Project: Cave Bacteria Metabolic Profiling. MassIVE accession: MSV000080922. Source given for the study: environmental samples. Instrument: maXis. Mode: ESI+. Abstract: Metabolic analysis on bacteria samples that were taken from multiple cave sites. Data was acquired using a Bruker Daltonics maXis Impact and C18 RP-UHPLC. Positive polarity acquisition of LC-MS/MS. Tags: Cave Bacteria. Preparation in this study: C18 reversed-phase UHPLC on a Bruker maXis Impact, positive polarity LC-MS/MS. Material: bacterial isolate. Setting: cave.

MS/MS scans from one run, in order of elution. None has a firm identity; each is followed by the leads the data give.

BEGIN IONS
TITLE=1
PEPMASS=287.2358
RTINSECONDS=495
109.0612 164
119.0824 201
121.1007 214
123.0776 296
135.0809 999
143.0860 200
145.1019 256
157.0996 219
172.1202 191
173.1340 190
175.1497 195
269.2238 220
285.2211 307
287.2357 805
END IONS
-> Ion formula probably C20H31O+.
Annotated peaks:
- 121.1007 C9H13+
- 135.0809 C9H11O+
- 143.0860 C11H11+
- 145.1019 C11H13+
- 157.0996 C12H13+
- 173.1340 C13H17+
- 175.1497 C13H19+
- 269.2238 C20H29+ loss of H2O
- 287.2357 C20H31O+ precursor

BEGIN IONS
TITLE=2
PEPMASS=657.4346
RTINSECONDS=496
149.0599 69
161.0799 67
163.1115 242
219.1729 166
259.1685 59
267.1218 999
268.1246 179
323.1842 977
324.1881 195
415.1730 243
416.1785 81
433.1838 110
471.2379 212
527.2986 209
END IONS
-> Tentatively CC(C)(C)c1cc(CCC(=O)OCC(CO)(CO)COC(=O)CCc2cc(C(C)(C)C)c(O)c(C(C)(C)C)c2)cc(C(C)(C)C)c1O (C39H60O8, [M+H]+). Class: Benzene and substituted derivatives.
Ranked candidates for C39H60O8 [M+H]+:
- CC(C)(C)c1cc(CCC(=O)OCC(CO)(CO)COC(=O)CCc2cc(C(C)(C)C)c(O)c(C(C)(C)C)c2)cc(C(C)(C)C)c1O (65%)
- CC(C)(C)c1cc(CCC(=O)OCC(C)(COC(=O)CCc2cc(C(C)(C)C)c(O)c(C(C)(C)C)c2)C(O)O)cc(C(C)(C)C)c1O (7%)
- none of these (28%)
Annotated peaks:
- 149.0599 C9H9O2+
- 161.0799 C7H13O4+
- 163.1115 C11H15O+
- 219.1729 C15H23O+
- 259.1685 C17H23O2+
- 267.1218 C14H19O5+
- 323.1842 C18H27O5+
- 415.1730 C23H27O7+
- 433.1838 C23H29O8+
- 471.2379 C27H35O7+
- 527.2986 C31H43O7+

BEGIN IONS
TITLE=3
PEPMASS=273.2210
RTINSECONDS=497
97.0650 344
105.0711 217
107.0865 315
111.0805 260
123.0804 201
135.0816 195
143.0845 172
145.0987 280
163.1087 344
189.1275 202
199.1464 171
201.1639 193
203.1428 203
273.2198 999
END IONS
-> The ion is C19H29O+. A better scan would help confirm this.
Annotated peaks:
- 97.0650 C6H9O+
- 105.0711 C8H9+
- 107.0865 C8H11+
- 111.0805 C7H11O+
- 123.0804 C8H11O+
- 135.0816 C9H11O+
- 143.0845 C11H11+
- 189.1275 C13H17O+ loss of C6H12
- 199.1464 C15H19+ loss of C4H10O
- 201.1639 C15H21+ loss of C4H8O
- 203.1428 C14H19O+ loss of C5H10
- 273.2198 C19H29O+ precursor

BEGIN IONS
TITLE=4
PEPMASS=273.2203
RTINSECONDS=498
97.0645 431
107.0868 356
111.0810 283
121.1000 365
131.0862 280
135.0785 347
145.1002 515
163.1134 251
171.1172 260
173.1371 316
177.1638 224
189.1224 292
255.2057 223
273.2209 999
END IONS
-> C19H29O+; most likely C19H28O as [M+H]+. No structure assigned.
Annotated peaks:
- 97.0645 C6H9O+
- 107.0868 C8H11+
- 111.0810 C7H11O+
- 121.1000 C9H13+
- 131.0862 C10H11+
- 145.1002 C11H13+
- 163.1134 C11H15O+
- 171.1172 C13H15+
- 177.1638 C13H21+ loss of C6H8O
- 273.2209 C19H29O+ precursor

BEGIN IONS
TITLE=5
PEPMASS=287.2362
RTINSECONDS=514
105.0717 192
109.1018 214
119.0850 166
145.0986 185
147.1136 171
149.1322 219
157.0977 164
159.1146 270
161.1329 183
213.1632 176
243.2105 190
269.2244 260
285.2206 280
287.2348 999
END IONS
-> The ion is C20H31O+. Class: Prenol lipids.
Annotated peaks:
- 105.0717 C8H9+
- 109.1018 C8H13+
- 119.0850 C9H11+
- 149.1322 C11H17+
- 161.1329 C12H17+
- 213.1632 C16H21+ loss of C4H10O
- 243.2105 C18H27+ loss of C2H4O
- 269.2244 C20H29+ loss of H2O
- 287.2348 C20H31O+ precursor

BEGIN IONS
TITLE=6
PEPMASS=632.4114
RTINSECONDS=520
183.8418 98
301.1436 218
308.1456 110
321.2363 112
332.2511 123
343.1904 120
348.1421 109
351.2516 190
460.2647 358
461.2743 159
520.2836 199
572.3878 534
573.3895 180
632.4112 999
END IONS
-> Ion formula probably C34H59NNaO8+. A better scan would help confirm this.
Annotated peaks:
- 348.1421 C16H23NNaO6+
- 460.2647 C24H39NNaO6+
- 520.2836 C26H43NNaO8+
- 572.3878 C32H55NNaO6+ loss of C2H4O2
- 632.4112 C34H59NNaO8+ precursor

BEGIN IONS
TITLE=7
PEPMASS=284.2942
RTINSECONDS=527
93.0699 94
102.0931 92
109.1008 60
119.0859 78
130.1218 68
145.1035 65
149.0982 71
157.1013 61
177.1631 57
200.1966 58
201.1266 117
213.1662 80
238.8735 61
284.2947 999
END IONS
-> Ion formula probably C18H38NO+. A better scan would help confirm this.

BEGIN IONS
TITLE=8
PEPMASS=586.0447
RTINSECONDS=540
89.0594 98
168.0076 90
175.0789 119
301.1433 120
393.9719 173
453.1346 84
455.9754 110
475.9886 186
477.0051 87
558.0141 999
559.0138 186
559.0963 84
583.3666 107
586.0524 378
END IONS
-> Neutral losses: C2H4 to 558.0141. Fragments with one fitting formula: 89.0594 C4H9O2+. No formula scored well. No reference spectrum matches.
